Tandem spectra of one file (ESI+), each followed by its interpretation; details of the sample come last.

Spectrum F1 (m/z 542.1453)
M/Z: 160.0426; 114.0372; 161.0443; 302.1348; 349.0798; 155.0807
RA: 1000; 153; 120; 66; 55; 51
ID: No annotation. Eluted at 2.2 min.

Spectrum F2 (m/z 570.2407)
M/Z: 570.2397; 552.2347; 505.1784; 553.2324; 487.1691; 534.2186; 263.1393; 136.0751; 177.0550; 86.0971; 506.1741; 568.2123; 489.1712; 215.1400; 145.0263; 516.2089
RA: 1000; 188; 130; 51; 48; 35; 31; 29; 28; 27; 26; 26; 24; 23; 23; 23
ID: Precursor loses 2 H2O to 534.2186, 3 H2O to 516.2089. Fragments with one fitting formula: 136.0751 C8H10NO+. Possible markers: 136.0751 (tyrosine immonium). Eluted at 3.7 min.

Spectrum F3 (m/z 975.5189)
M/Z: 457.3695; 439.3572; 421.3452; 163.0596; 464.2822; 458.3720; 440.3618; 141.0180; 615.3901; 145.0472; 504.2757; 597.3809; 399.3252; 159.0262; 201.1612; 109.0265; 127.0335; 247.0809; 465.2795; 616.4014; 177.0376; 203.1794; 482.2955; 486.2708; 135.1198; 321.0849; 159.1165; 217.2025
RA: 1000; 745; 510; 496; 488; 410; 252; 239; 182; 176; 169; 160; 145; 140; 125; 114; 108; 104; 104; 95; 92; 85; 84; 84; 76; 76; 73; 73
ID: Ion C48H79O20+, likely [M+H]+ of C48H78O20; structure open. Estimated probability 0.91. Eluted at 4.4 min.
Fragment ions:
- 615.3901: C36H55O8+
- 597.3809: C29H57O12+
- 465.2795: C33H37O2+
- 439.3572: C30H47O2+
- 421.3452: C30H45O+
- 399.3252: C27H43O2+
- 247.0809: C10H15O7+
- 203.1794: C15H23+
- 163.0596: C6H11O5+
- 159.1165: C12H15+
- 141.0180: C6H5O4+

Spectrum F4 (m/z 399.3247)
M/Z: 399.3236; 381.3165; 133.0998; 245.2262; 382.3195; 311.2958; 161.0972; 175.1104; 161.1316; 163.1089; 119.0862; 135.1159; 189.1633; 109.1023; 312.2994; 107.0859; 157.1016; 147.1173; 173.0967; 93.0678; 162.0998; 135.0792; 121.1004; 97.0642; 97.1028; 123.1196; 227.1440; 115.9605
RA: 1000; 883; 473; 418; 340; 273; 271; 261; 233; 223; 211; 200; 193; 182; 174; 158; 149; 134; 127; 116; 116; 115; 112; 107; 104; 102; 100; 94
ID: Best ion formula, uncertain: C27H43O2+. This spectrum alone may not be enough to confirm it. Eluted at 7.8 min.

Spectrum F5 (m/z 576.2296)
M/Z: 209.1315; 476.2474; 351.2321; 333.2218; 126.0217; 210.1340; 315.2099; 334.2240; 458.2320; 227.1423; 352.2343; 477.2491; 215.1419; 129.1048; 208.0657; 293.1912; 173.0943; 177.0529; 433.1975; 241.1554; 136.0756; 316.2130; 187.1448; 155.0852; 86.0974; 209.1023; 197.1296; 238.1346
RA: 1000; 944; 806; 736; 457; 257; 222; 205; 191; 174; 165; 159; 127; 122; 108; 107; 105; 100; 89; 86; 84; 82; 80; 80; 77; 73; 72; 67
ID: Best ion formula, uncertain: C26H42NO9S2+. Estimated probability 0.69. Eluted at 3.7 min.
Fragment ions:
- 476.2474: C23H42NO5S2+ (C3O4 lost)
- 458.2320: C23H38O7S+•
- 351.2321: C24H31O2+
- 333.2218: C24H29O+
- 315.2099: C24H27+
- 227.1423: C16H19O+
- 215.1419: C15H19O+
- 209.1315: C16H17+
- 155.0852: C12H11+
- 136.0756: C8H10NO+
- 126.0217: C2H8NO3S+

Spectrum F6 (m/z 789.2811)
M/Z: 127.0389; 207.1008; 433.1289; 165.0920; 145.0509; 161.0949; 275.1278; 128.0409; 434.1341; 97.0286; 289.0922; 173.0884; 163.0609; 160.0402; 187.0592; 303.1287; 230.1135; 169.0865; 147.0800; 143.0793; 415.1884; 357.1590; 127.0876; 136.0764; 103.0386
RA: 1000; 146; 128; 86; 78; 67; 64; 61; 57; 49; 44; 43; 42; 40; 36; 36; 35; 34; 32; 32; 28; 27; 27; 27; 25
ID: Fragments with one fitting formula: 145.0509 C7H5N4+, 127.0389 C6H7O3+. Eluted at 3.8 min.

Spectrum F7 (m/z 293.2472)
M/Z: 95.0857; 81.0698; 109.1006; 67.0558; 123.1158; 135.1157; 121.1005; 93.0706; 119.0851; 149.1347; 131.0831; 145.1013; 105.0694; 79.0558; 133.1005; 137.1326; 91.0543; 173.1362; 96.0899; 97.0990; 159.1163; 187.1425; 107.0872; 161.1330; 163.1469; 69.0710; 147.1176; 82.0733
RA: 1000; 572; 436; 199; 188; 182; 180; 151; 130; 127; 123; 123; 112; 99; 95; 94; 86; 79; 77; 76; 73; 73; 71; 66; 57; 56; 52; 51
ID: A weak lead: FA 18:3 methyl ester, C19H32O2, [M+H]+. Estimated probability 0.52. Eluted at 7.4 min.
Fragment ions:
- 163.1469: C12H19+
- 161.1330: C12H17+
- 159.1163: C12H15+
- 145.1013: C11H13+
- 137.1326: C10H17+
- 135.1157: C10H15+
- 133.1005: C10H13+
- 123.1158: C9H15+
- 121.1005: C9H13+
- 119.0851: C9H11+
- 109.1006: C8H13+
- 105.0694: C8H9+
- 95.0857: C7H11+
- 93.0706: C7H9+
- 91.0543: C7H7+
- 81.0698: C6H9+

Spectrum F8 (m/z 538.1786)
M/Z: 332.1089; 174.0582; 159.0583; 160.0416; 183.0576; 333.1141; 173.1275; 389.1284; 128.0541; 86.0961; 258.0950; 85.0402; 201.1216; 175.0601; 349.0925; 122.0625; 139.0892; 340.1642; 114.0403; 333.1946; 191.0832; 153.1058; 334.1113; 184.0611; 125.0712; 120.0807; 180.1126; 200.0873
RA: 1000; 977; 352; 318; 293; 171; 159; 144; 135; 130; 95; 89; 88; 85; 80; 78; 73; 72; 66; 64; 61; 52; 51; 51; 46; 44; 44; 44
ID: Ion C23H32N5O6S2+, likely [M+H]+ of C23H31N5O6S2; structure open. Estimated probability 0.89. Eluted at 3.4 min.
Fragment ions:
- 349.0925: C18H21O3S2+
- 200.0873: C4H14N3O6+
- 183.0576: C8H11N2OS+
- 180.1126: C9H14N3O+
- 174.0582: C7H12NO2S+
- 173.1275: C8H17N2O2+
- 160.0416: C6H10NO2S+
- 159.0583: C6H11N2OS+
- 125.0712: C6H9N2O+
- 122.0625: C4H12NOS+
- 120.0807: C8H10N+
- 86.0961: C5H12N+
- 85.0402: C3H5N2O+
Ranked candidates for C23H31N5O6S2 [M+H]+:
- CC1(C)SC(CNC(=O)C2N3C(=O)C(NC(=O)C(N)c4ccc(O)cc4)C3SC2(C)C)NC1C(=O)O (in silico): 23%
- something else: 77%

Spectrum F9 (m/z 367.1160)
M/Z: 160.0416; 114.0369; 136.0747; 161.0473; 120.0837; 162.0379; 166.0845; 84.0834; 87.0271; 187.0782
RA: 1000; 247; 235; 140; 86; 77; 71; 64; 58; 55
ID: Ion C16H20N3O5S+, likely [M+H]+ of C16H19N3O5S; structure open. The selected precursor is its M+1 isotope peak. Estimated probability 0.75. Eluted at 2.2 min.

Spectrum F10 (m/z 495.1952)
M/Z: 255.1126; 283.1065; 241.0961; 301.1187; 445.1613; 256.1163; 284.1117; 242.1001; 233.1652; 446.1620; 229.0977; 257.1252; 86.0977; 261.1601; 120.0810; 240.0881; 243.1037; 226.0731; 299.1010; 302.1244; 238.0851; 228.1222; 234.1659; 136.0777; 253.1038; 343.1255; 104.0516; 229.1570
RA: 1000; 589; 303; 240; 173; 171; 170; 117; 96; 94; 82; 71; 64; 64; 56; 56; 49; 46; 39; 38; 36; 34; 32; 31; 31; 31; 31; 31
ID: Fragments with one fitting formula: 120.0810 C8H10N+. Eluted at 3.6 min.

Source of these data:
Source: Acinonyx jubatus
MS platform: maXis
This injection: treatment: Special Beef diet; health: healthy; material: feces
Dataset: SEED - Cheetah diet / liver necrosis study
Tags: cheetah, liver, diet, food, fecal
Accession: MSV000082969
